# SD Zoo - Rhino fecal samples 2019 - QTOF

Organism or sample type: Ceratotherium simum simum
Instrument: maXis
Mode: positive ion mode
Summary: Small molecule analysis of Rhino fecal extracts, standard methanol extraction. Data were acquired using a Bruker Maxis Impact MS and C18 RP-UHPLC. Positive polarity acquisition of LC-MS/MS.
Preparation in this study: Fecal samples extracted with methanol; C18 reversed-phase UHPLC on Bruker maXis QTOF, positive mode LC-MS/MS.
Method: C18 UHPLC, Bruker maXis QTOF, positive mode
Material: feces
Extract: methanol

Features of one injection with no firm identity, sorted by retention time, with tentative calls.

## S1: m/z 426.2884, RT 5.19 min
97.102 45 C7H13+
119.086 72 C9H11+
133.099 55
145.104 91 C11H13+
147.115 60
228.159 55 C12H22NO3+ loss of C11H18O3
236.158 47
237.107 82
238.126 52
274.179 48
280.143 53
312.184 131 C16H26NO5+ loss of C7H14O
313.179 46 C20H25O3+ loss of C3H15NO3
317.216 52 C20H29O3+ loss of C3H11NO3
328.215 171 C17H30NO5+ loss of C6H10O
378.277 155
406.257 68
408.275 999 C23H38NO5+ loss of H2O
409.282 174
410.286 85
424.280 86
426.287 568 C23H40NO6+ (precursor)
Result: Tentative composition C23H40NO6+.
Candidates for C23H39NO6 [M+H]+, with the chance of each: Prostaglandin E2 serinol amide, CCCCCC(O)C=CC1C(O)CC(=O)C1CC=CCCCC(=O)NC(CO)CO (14%); something else (86%)

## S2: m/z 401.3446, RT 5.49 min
95.085 187 C7H11+
107.086 157 C8H11+
119.086 233 C9H11+
121.103 202 C9H13+
133.102 208 C10H13+
145.101 153 C11H13+
147.118 191 C11H15+
149.134 157 C11H17+
157.102 152 C12H13+
159.119 343 C12H15+
161.132 183 C12H17+
173.137 199
201.164 141 C15H21+
213.166 319 C16H21+ loss of C11H24O2
215.181 188 C16H23+ loss of C11H22O2
227.183 161 C17H23+ loss of C10H22O2
241.196 160 C18H25+ loss of C9H20O2
255.213 380 C19H27+ loss of C8H18O2
275.239 190 C19H31O+ loss of C8H14O
383.333 999 C27H43O+ loss of H2O
384.333 181
401.345 156 C27H45O2+ (precursor)
Result: Ion C27H45O2+, likely [M+H-2H2O]+ of C27H48O4; structure open. A better scan would help confirm this.
Candidates for C27H48O4 [M+H-2H2O]+, with the chance of each: 5beta-cholestane-3alpha,7alpha,12alpha,26-tetrol, CC(CO)CCCC(C)C1CCC2C3C(O)CC4CC(O)CCC4(C)C3CC(O)C12C (22%); something else (78%)

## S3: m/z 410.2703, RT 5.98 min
84.082 37
98.986 31
102.056 20
123.081 25
155.012 71
237.113 23
238.255 999 C16H32N+ loss of C3H9O6P
239.259 148
256.266 204 C16H34NO+ loss of C3H7O5P
257.269 54
336.238 71
337.240 25
392.261 33
410.269 53 C19H41NO6P+ (precursor)
Result: Ion C19H41NO6P+, likely [M+H]+ of C19H40NO6P; structure open.

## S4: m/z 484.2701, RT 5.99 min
83.087 45 C6H11+
95.085 75 C7H11+
123.081 46 C8H11O+
123.117 64 C9H15+
137.095 43 C9H13O+
142.052 103 C6H8NO3+
149.097 51 C10H13O+
155.013 270
173.023 115
179.068 56
181.087 77 C10H13O3+
197.987 47
205.081 49
209.080 43 C11H13O4+
237.115 41 C13H17O4+
295.161 71
297.243 53 C18H33O3+ loss of C3H10NO6P
299.261 999 C18H35O3+ loss of C3H8NO6P
300.267 376
312.257 136 C18H34NO3+ loss of C3H9O6P
Result: Likely the lipid LPS 15:0 (C21H42NO9P, [M+H]+).

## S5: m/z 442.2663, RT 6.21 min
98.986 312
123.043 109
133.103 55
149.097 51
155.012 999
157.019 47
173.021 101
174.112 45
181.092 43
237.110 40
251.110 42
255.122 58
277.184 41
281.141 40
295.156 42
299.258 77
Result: Tentative composition C20H42O8P+. What was isolated is the M+1 isotope of that ion.

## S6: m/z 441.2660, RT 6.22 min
91.056 68 C7H7+
98.985 433
116.995 110
123.045 62 C7H7O2+
123.080 56 C8H11O+
131.083 65
137.060 124 C8H9O2+
137.099 76
155.012 999
157.015 56
159.120 47 C9H19S+
173.023 84
181.087 49 C10H13O3+
195.099 53
235.134 59 C14H19O3+
251.125 47
267.126 51
295.161 57 C13H27O5S+ loss of C11H14
299.260 68 C18H35O3+ loss of C6H6O2S
383.186 50 C20H31O5S+ loss of C4H10
384.340 54
402.360 52
Result: Tentative composition C24H41O5S+.
Candidates for C24H40O5S [M+H]+, with the chance of each: 17-(4-methylphenyl)sulfonyloxyheptadecanoic acid, Cc1ccc(S(=O)(=O)OCCCCCCCCCCCCCCCCC(=O)O)cc1 (43%); something else (57%)

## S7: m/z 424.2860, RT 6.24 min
79.055 29
83.086 57 C6H11+
84.082 45 C5H10N+
107.086 34
109.067 27
121.104 27
155.010 94 C3H8O5P+
189.092 28
195.101 32
223.095 39
237.114 55
247.088 27
252.271 999 C17H34N+ loss of C3H9O6P
253.277 196
270.281 298 C17H36NO+ loss of C3H7O5P
271.282 63
309.177 32
333.081 27
350.253 58
352.257 33
406.276 50 C20H41NO5P+ loss of H2O
424.288 101 C20H43NO6P+ (precursor)
Result: Tentative composition C20H43NO6P+. A better scan would help confirm this.

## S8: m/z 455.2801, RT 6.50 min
98.986 335 H4O4P+
107.087 89 C8H11+
123.043 97 C7H7O2+
133.095 52
135.114 72
155.011 999 C3H8O5P+
156.014 115
177.096 53
189.128 98 C13H17O+
193.084 73
199.149 56 C15H19+
237.115 60 C13H17O4+
267.121 118
282.281 53
313.279 74 C19H37O3+ loss of C2H7O5P
323.154 67
397.199 98 C17H34O8P+ loss of C4H10
Result: Ion C21H44O8P+, likely [M+H]+ of C21H43O8P; structure open.

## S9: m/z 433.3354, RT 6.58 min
97.102 85 C7H13+
105.069 96 C8H9+
109.103 83 C8H13+
119.087 104 C9H11+
121.103 117 C9H13+
133.100 94
145.102 111 C11H13+
147.119 128 C11H15+
157.103 78 C12H13+
159.117 121 C12H15+
161.136 76
199.150 172 C15H19+
201.168 79
213.168 190
215.182 119 C16H23+
227.181 228 C17H23+
241.197 90 C18H25+ loss of C9H20O4
255.213 170 C19H27+ loss of C8H18O4
303.236 108 C20H31O2+ loss of C7H14O2
397.314 999 C27H41O2+ loss of 2 H2O
398.317 308
415.326 104 C27H43O3+ loss of H2O
Result: Likely trihydroxycholestanoic acid, CC(CCCC(C)C1CCC2C3C(O)CC4CC(O)CCC4(C)C3CC(O)C12C)C(=O)O or a close isomer (C27H46O5, [M+H-H2O]+).
Candidates, with the chance of each: trihydroxycholestanoic acid, CC(CCCC(C)C1CCC2C3C(O)CC4CC(O)CCC4(C)C3CC(O)C12C)C(=O)O as [M+H-H2O]+ (13%); 3beta,7alpha-Dihydroxy-5-cholestenoate, CC(CCCC(C)C1CCC2C3C(O)C=C4CC(O)CCC4(C)C3CCC12C)C(=O)O as [M+H]+ (4%); 3beta,4beta-dihydroxycholest-5-en-26-oate, CC(CCCC(C)C1CCC2C3CC=C4C(O)C(O)CCC4(C)C3CCC12C)C(=O)O as [M+H]+ (4%); something else (79%)

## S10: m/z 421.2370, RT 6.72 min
146.982 598 C2H5NaO4P+
147.123 51
161.133 55 C12H17+
163.076 75 C10H11O2+
179.067 84
203.046 193
221.058 417
237.105 53
238.182 68
256.195 87
277.152 57
293.139 59
321.146 659 C12H27NaO6P+ loss of C6H12O
337.216 55 C16H34O5P+ loss of C2H5NaO2
419.187 255
421.236 999 C18H39NaO7P+ (precursor)
Result: [M+Na]+ of C18H39O7P; a weak lead is Tri(butoxyethyl)phosphate, CCCCOCCOP(=O)(OCCOCCCC)OCCOCCCC or something close to it. A better scan would help confirm this.
Candidates for C18H39O7P [M+Na]+, with the chance of each: Tri(butoxyethyl)phosphate, CCCCOCCOP(=O)(OCCOCCCC)OCCOCCCC (45%); something else (55%)

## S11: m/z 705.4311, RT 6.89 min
71.087 13 C5H11+
102.071 13
123.044 12 C7H7O2+
133.086 59 C6H13O3+
139.077 18 C8H11O2+
144.081 11
155.069 12 C8H11O3+
166.091 26
177.115 27 C8H17O4+
181.089 12
219.145 12
223.102 11
291.237 28
375.209 13 C29H27+
407.206 20
662.376 15
662.908 12
701.401 12
702.478 12
702.943 12
703.471 12
705.430 999 C32H65O16+ (precursor)
Result: Tentative composition C32H65O16+. A better scan would help confirm this.
Candidates for C32H66O17 [M+H-H2O]+, with the chance of each: HO-PEG16-OH, OCCOCCOCCOCCOCCOCCOCCOCCOCCOCCOCCOCCOCCOCCOCCOCCO (30%); something else (70%)

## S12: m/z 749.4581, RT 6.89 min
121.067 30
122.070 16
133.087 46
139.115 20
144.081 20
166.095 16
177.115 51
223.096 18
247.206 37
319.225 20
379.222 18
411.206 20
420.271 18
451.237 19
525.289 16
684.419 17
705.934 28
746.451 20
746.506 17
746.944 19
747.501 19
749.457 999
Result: Tentative composition C34H69O17+. A better scan would help confirm this.

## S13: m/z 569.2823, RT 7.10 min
123.045 70 C7H7O2+
160.123 25
197.081 28
223.099 28
237.111 54 C13H17O4+
265.113 29
267.124 35
369.200 24 C25H25N2O+
440.253 24
450.239 23 C26H32N3O4+ loss of C7H5NO
451.251 25
478.236 48
479.243 81 C30H31N4O2+ loss of C3H6O3
480.257 27
537.256 29 C32H33N4O4+ loss of CH4O
539.270 46 C32H35N4O4+ loss of CH2O
551.273 86 C33H35N4O4+ loss of H2O
552.275 32
566.255 182
567.264 159
567.370 43
569.282 999 C33H37N4O5+ (precursor)
Result: Tentative composition C33H37N4O5+. A better scan would help confirm this.

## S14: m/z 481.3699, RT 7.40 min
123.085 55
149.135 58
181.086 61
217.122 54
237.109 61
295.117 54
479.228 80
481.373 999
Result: Tentative composition C30H50NaO3+. Another ion of the same compound would help confirm this.

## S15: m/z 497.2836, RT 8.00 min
123.045 49 C7H7O2+
123.082 48 C8H11O+
137.061 61 C8H9O2+
195.102 59 C11H15O3+
197.080 58
209.085 46
219.100 44
237.116 119
251.129 67
295.154 109 C16H23O5+
311.154 62 C14H23N4O2S+ loss of C10H18O3
441.222 328 C20H33N4O5S+ loss of C4H8
442.223 75
495.243 75
495.285 85
495.334 51
497.284 999 C24H41N4O5S+ (precursor)
Result: [M+H]+ of C24H40N4O5S; best candidate, uncertain: Cc1c(C)c(S(=O)(=O)NC(N)=NCCCC(N)C(=O)OC(C)(C)C)c(C)c2c1OC(C)(C)CC2. A better scan would help confirm this.
Candidates for C24H40N4O5S [M+H]+, with the chance of each: Cc1c(C)c(S(=O)(=O)NC(N)=NCCCC(N)C(=O)OC(C)(C)C)c(C)c2c1OC(C)(C)CC2 (53%); something else (47%)

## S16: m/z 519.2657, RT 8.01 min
121.064 34
123.043 46
237.110 75
251.050 65
291.195 30
307.114 67 C15H19N2O3S+
345.247 30
363.172 64
364.172 38
449.279 79
462.243 87
463.252 43
493.271 83
506.228 41
517.366 58
519.266 999 C24H40N4NaO5S+ (precursor)
Result: Tentative composition C24H40N4NaO5S+. Another ion of the same compound would help confirm this.

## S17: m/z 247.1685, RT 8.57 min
107.063 103
124.089 999 C6H10N3+ loss of C6H9N3
125.089 100
148.087 197 C8H10N3+ loss of C4H9N3
149.092 66
165.117 102
166.120 47
Result: Tentative composition C12H19N6+.

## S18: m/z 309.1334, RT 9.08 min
74.061 351
83.084 362
88.077 999
97.066 315 C6H9O+
100.077 311
109.101 285 C8H13+
123.080 399
149.133 483 C11H17+ loss of C3H5NaO6
179.070 831
181.082 373
184.888 417
214.227 300
235.134 311
237.112 534
249.111 977 C12H18NaO4+ loss of C2H4O2
251.090 344 C11H16NaO5+ loss of C3H6O
251.126 845
253.144 490
275.275 384
307.120 285
307.153 377
309.133 541 C14H22NaO6+ (precursor)
Result: Tentative composition C14H22NaO6+. A better scan would help confirm this.

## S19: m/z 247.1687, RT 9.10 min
83.063 76
107.061 103 C6H7N2+ loss of C6H12N4
124.088 999 C6H10N3+ loss of C6H9N3
125.091 91
148.089 270 C8H10N3+ loss of C4H9N3
149.092 40
165.117 45
189.116 37
206.141 32
Result: Tentative composition C12H19N6+.

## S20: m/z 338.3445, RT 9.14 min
69.071 496 C5H9+
81.071 472 C6H9+
83.086 999 C6H11+
93.071 486 C7H9+
95.087 610 C7H11+
97.065 500 C6H9O+
97.102 995 C7H13+
100.077 635 C5H10NO+
107.087 591 C8H11+
109.102 533 C8H13+
111.081 530 C7H11O+
111.118 396 C8H15+
114.092 456 C6H12NO+
121.102 666 C9H13+
125.097 374 C8H13O+
128.108 326 C7H14NO+
135.118 932 C10H15+
139.113 335 C9H15O+ loss of C13H29N
149.133 563 C11H17+ loss of C11H27NO
163.149 354 C12H19+ loss of C10H25NO
303.306 361 C22H39+ loss of H2O + NH3
338.344 460 C22H44NO+ (precursor)
Result: Tentatively the lipid FA 22:1 amide (C22H43NO, [M+H]+).

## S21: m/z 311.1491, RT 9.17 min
81.071 476 C6H9+
88.075 462
93.071 370 C7H9+
95.089 398
97.099 343
100.078 380
107.088 564 C8H11+
111.082 510 C7H11O+
121.064 299
121.103 309 C9H13+ loss of C5H11NaO6
123.043 438 C5H8NaO2+ loss of C9H16O4
123.080 435
123.116 326
135.117 425 C10H15+ loss of C4H9NaO6
179.070 462 C8H12NaO3+ loss of C6H12O3
180.074 336
181.084 999 C8H14NaO3+ loss of C6H10O3
193.086 411
237.115 632 C13H17O4+ loss of CH7NaO2
242.252 309
251.128 360 C12H20NaO4+ loss of C2H4O2
309.131 367
Result: Tentative composition C14H24NaO6+. A better scan would help confirm this.

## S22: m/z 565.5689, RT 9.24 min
184.889 31
207.098 27
209.083 34
237.112 63
249.112 29
267.123 27
277.150 30
281.297 204 C18H37N2+
282.281 986 C18H36NO+
283.285 209
295.151 40
299.308 245 C18H39N2O+
300.308 37
309.326 117 C20H41N2+
310.313 999 C20H40NO+
311.316 230
312.321 37
327.338 254 C20H43N2O+
328.343 44
547.556 33
563.305 47
565.568 79 C36H73N2O2+ (precursor)
Result: [M+H]+ of C36H72N2O2; a weak lead is N-[2-(hexadecanoylamino)ethyl]octadecanamide, CCCCCCCCCCCCCCCCCC(=O)NCCNC(=O)CCCCCCCCCCCCCCC or something close to it. A better scan would help confirm this.
Candidates for C36H72N2O2 [M+H]+, with the chance of each: N-[2-(hexadecanoylamino)ethyl]octadecanamide, CCCCCCCCCCCCCCCCCC(=O)NCCNC(=O)CCCCCCCCCCCCCCC (69%); something else (31%)
